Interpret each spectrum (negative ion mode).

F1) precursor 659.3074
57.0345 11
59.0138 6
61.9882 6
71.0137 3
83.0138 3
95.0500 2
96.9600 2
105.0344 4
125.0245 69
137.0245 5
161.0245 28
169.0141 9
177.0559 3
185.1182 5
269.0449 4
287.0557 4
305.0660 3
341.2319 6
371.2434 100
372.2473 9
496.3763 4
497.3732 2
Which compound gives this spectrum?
Ion formula probably C35H47O12-. Collision energy 27.5.
Peak formulas, by exact mass: 371.2434 C20H35O6- | 287.0557 C15H11O6- | 185.1182 C10H17O3- | 169.0141 C7H5O5- | 161.0245 C9H5O3- | 137.0245 C7H5O3- | 125.0245 C6H5O3- | 59.0138 C2H3O2- | 57.0345 C3H5O-

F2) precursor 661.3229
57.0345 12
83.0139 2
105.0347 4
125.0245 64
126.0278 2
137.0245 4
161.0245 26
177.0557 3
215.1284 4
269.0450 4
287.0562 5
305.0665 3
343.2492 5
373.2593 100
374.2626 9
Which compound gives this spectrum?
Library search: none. Candidate ion formulas, none certain: C35H49O12-, score 0.85. Top candidate: [M-H]- of C35H50O12. Assuming C35H49O12-: fragment formulas: 373.2593 C20H37O6-, 343.2492 C19H35O5-, 287.0562 C15H11O6-, 269.0450 C15H9O5-, 161.0245 C9H5O3-, 125.0245 C6H5O3-, 105.0347 C7H5O-, 57.0345 C3H5O-. Collision energy 27.5.

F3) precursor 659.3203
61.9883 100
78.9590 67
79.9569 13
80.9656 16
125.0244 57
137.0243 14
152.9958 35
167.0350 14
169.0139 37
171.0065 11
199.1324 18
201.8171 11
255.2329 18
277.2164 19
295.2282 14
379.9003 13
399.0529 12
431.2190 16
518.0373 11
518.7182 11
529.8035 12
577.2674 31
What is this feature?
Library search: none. No confident formula. By mass alone: 137.0243 C7H5O3-, 125.0244 C6H5O3-. Collision energy 27.5.

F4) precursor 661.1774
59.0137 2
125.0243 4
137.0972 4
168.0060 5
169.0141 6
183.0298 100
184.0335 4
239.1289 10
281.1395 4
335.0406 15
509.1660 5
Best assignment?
Ion formula probably C31H33O16-. Collision energy 27.5.
Peak formulas, by exact mass: 509.1660 C24H29O12- loss of C7H4O4 | 335.0406 C15H11O9- | 239.1289 C13H19O4- | 183.0298 C8H7O5- | 169.0141 C7H5O5- | 125.0243 C6H5O3-

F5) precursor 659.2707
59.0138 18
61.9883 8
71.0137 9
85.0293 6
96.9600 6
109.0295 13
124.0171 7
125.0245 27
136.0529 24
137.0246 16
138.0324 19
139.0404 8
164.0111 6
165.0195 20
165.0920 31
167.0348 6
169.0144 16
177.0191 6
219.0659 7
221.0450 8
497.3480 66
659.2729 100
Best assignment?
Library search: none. No confident formula. By mass alone: 139.0404 C7H7O3-, 125.0245 C6H5O3-, 109.0295 C6H5O2-, 85.0293 C4H5O2-, 71.0137 C3H3O2-, 59.0138 C2H3O2-. Collision energy 27.5.

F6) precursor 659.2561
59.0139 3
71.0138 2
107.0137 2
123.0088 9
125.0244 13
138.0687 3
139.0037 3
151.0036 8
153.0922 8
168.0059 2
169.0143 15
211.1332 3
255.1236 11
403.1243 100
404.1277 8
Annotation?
Ion formula probably C30H43O16-. Collision energy 27.5.
Peak formulas, by exact mass: 403.1243 C17H23O11- | 255.1236 C13H19O5- | 169.0143 C7H5O5- | 153.0922 C9H13O2- | 125.0244 C6H5O3-

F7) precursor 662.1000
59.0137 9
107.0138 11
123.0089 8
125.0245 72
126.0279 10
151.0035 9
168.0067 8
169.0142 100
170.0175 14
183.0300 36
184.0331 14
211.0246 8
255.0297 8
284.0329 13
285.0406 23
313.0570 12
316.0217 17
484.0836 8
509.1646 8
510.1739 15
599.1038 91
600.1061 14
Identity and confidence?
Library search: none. No confident formula. By mass alone: 125.0245 C6H5O3-, 59.0137 C2H3O2-. Collision energy 27.5.

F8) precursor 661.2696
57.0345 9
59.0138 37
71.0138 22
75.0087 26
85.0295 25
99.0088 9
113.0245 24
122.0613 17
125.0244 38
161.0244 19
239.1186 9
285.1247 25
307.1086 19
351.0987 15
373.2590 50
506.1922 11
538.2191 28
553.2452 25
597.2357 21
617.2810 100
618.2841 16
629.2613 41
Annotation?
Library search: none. No confident formula. Losses from the precursor: CO2 to 617.2810. By mass alone: 125.0244 C6H5O3-, 122.0613 C7H8NO-, 113.0245 C5H5O3-, 99.0088 C4H3O3-, 85.0295 C4H5O2-, 75.0087 C2H3O3-, 71.0138 C3H3O2-, 59.0138 C2H3O2-, 57.0345 C3H5O-. Collision energy 27.5.

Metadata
Source given for the study: Calliandra haematocephala
MS platform: Q Exactive
Data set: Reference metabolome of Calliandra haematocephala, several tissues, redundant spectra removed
